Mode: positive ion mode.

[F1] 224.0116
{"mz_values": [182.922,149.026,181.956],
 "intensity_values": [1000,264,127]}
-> Reads as inorganic or metal-containing ion. This scan alone may not settle the call. It comes off at 19.1 min.

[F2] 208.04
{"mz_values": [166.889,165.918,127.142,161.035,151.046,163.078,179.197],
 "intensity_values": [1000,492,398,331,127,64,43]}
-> Reads as inorganic or metal-containing ion. This scan alone may not settle the call. It comes off at 19.2 min.

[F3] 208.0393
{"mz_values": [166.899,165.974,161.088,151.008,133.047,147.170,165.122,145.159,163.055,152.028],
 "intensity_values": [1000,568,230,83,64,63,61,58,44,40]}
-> Reads as inorganic or metal-containing ion. This scan alone may not settle the call. It comes off at 19.0 min.

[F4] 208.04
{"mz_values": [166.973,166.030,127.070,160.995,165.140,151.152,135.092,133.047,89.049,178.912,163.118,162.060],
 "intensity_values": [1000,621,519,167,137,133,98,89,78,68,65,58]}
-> Reads as inorganic or metal-containing ion. This scan alone may not settle the call. It comes off at 20.2 min.

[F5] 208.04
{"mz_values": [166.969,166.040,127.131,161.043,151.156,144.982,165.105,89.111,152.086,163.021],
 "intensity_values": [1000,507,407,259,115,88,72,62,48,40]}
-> Reads as inorganic or metal-containing ion. This scan alone may not settle the call. It comes off at 19.2 min.

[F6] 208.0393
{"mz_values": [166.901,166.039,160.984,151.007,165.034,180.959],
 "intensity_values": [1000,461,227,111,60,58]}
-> Reads as inorganic or metal-containing ion. This scan alone may not settle the call. It comes off at 20.0 min.

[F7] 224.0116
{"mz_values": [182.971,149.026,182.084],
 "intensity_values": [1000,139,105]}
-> Reads as inorganic or metal-containing ion. This scan alone may not settle the call. It comes off at 20.2 min.

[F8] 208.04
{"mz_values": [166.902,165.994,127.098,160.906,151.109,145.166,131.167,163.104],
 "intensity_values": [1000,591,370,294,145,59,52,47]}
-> Reads as inorganic or metal-containing ion. This scan alone may not settle the call. It comes off at 19.3 min.

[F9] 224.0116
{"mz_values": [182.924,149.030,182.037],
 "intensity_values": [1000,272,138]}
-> Reads as inorganic or metal-containing ion. This scan alone may not settle the call. It comes off at 19.1 min.

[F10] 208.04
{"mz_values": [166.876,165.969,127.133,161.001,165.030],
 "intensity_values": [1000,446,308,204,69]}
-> Reads as inorganic or metal-containing ion. This scan alone may not settle the call. It comes off at 19.2 min.

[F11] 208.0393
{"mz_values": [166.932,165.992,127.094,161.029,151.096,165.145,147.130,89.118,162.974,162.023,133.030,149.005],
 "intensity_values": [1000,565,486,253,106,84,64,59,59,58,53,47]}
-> Reads as inorganic or metal-containing ion. This scan alone may not settle the call. It comes off at 20.1 min.

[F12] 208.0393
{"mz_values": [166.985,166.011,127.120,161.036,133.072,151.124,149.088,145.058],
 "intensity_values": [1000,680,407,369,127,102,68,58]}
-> Reads as inorganic or metal-containing ion. This scan alone may not settle the call. It comes off at 19.1 min.

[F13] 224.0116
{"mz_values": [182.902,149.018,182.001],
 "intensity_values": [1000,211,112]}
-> Reads as inorganic or metal-containing ion. This scan alone may not settle the call. It comes off at 20.2 min.

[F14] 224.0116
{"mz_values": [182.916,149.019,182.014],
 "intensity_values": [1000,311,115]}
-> Reads as inorganic or metal-containing ion. This scan alone may not settle the call. It comes off at 19.0 min.

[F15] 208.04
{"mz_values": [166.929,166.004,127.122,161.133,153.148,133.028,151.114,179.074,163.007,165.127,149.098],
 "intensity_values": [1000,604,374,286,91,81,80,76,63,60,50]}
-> Reads as inorganic or metal-containing ion. This scan alone may not settle the call. It comes off at 20.2 min.

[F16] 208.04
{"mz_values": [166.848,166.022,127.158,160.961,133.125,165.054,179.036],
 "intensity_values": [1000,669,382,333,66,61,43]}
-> Reads as inorganic or metal-containing ion. This scan alone may not settle the call. It comes off at 19.2 min.

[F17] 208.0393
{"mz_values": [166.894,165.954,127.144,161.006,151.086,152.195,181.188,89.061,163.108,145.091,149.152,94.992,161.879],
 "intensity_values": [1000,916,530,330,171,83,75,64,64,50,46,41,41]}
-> Reads as inorganic or metal-containing ion. This scan alone may not settle the call. It comes off at 20.2 min.

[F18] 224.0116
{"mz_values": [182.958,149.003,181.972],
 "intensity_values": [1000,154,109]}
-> Reads as inorganic or metal-containing ion. This scan alone may not settle the call. It comes off at 20.1 min.

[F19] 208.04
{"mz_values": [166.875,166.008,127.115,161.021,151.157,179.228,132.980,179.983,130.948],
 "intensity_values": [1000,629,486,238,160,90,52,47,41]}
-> Reads as inorganic or metal-containing ion. This scan alone may not settle the call. It comes off at 19.1 min.

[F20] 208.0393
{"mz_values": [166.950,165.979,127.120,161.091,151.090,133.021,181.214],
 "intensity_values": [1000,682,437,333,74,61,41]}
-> Reads as inorganic or metal-containing ion. It comes off at 19.1 min.

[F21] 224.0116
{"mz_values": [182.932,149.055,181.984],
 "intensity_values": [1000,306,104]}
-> Reads as inorganic or metal-containing ion. This scan alone may not settle the call. It comes off at 19.1 min.

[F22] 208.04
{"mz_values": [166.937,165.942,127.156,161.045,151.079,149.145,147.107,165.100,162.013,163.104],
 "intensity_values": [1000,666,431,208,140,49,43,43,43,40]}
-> Reads as inorganic or metal-containing ion. This scan alone may not settle the call. It comes off at 19.1 min.

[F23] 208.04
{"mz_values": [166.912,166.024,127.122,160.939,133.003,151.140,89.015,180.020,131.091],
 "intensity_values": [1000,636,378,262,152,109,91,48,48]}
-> Reads as inorganic or metal-containing ion. This scan alone may not settle the call. It comes off at 19.2 min.

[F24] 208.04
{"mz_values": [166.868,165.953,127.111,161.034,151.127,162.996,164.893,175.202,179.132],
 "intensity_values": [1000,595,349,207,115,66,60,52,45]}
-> Reads as inorganic or metal-containing ion. This scan alone may not settle the call. It comes off at 19.3 min.

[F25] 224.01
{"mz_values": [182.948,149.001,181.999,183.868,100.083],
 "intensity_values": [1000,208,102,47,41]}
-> Reads as inorganic or metal-containing ion. This scan alone may not settle the call. It comes off at 19.1 min.

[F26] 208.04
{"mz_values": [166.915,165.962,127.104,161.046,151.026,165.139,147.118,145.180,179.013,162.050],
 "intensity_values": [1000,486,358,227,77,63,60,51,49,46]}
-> Reads as inorganic or metal-containing ion. It comes off at 19.0 min.

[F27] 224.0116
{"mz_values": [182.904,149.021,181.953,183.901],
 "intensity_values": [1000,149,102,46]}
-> Reads as inorganic or metal-containing ion. This scan alone may not settle the call. It comes off at 20.1 min.

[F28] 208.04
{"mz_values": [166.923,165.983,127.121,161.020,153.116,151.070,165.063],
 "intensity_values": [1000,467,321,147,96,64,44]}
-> Reads as inorganic or metal-containing ion. It comes off at 20.2 min.

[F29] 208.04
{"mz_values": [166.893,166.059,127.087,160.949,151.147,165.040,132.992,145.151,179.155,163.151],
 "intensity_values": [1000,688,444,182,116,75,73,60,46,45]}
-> Reads as inorganic or metal-containing ion. This scan alone may not settle the call. It comes off at 19.1 min.

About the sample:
Organism or sample type: Thalassiosira pseudonana
Instrument: Thermo Scientific LTQ FT Ultra
Method: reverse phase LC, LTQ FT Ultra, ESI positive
Extract: 90:10 water:acetonitrile
Data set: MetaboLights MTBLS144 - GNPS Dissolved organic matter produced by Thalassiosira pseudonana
Keywords: Thalassiosira pseudonana
MassIVE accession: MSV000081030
